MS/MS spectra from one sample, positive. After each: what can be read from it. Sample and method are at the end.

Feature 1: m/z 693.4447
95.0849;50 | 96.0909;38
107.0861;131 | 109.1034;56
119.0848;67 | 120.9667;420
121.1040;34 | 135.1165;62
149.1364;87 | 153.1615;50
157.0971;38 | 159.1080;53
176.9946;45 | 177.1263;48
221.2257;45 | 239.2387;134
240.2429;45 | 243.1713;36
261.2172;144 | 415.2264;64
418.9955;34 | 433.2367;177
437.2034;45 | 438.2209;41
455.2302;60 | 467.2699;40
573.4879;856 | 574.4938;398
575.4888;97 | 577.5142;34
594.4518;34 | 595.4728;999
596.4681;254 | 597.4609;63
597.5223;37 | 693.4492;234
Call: Ion formula C37H67NaO8P+; adduct and structure open. A better scan would help confirm this. Retention time: 683 s.

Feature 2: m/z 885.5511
547.2324;741 C33H31N4O4+ | 548.2343;328
549.2389;67 | 575.2632;110 C35H35N4O4+
576.2652;34 | 579.2633;72
580.2563;22 | 591.2620;143 C35H35N4O5+
592.2627;39 | 606.2443;296 C35H34N4O6+•
607.2527;999 C35H35N4O6+ | 608.2579;390
609.2628;189 | 610.2742;78
857.5574;32 | 858.5557;25
885.5505;272 C55H73N4O6+ (precursor)
Call: Ion C55H73N4O6+, likely [M+H]+ of C55H72N4O6; structure open. Likely class: Tetrapyrroles and derivatives. (p = 0.89). Retention time: 683 s.
Chance of each structure for C55H72N4O6 [M+H]+: 30% C=CC1=C(C)C2=NC1=CC1=NC(=C(CC)C1=CO)C=c1[nH]c3c(c1C)C(=O)C(C(=O)OC)C=3C1=NC(=C2)C(C)C1CCC(=O)OCC=C(C)CCCC(C)CCCC(C)CCCC(C)C; 7% C=CC1=C(C)C2=NC1=CC1=NC(=CC3=NC4=C(C5=NC(=C2)C(C)C5CCC(=O)OCC=C(C)CCCC(C)CCCC(C)CCCC(C)C)C(O)(C(=O)OC)C(=O)C4=C3C)C(CC)=C1C; 4% C=CC1=C2C=C3N=C(C=c4[nH]c5c(c4C)C(=O)C(C(=O)OC)C=5C4=NC(=CC(=N2)C1=CO)C(C)C4CCC(=O)OCC=C(C)CCCC(C)CCCC(C)CCCC(C)C)C(CC)=C3C; 59% something else

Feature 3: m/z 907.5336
553.2202;999 | 554.2247;508 C30H33N3NaO6+
555.2278;114 | 597.2089;60 C34H30N4NaO5+
598.2202;29 | 628.2217;49
629.2350;387 C35H34N4NaO6+ | 630.2418;148 C35H35N4NaO6+•
631.2418;46 | 907.5355;136 C55H72N4NaO6+ (precursor)
Call: Ion formula probably C55H72N4NaO6+. (p = 0.51). Retention time: 683 s.
Chance of each structure for C55H72N4O6 [M+Na]+: 13% Pheophytin-b, C=Cc1c(C)c2cc3nc(c4c5[nH]c(cc6nc(cc1[nH]2)C(C=O)=C6CC)c(C)c5C(=O)C4C(=O)OC)C(CCC(=O)OCC=C(C)CCCC(C)CCCC(C)CCCC(C)C)C3C; 87% something else

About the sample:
Organism: Atta texana
MS platform: maXis
Extract: dichloromethane-methanol (2:1)
Setting: fungus garden layer A
Material: fungus garden
Method: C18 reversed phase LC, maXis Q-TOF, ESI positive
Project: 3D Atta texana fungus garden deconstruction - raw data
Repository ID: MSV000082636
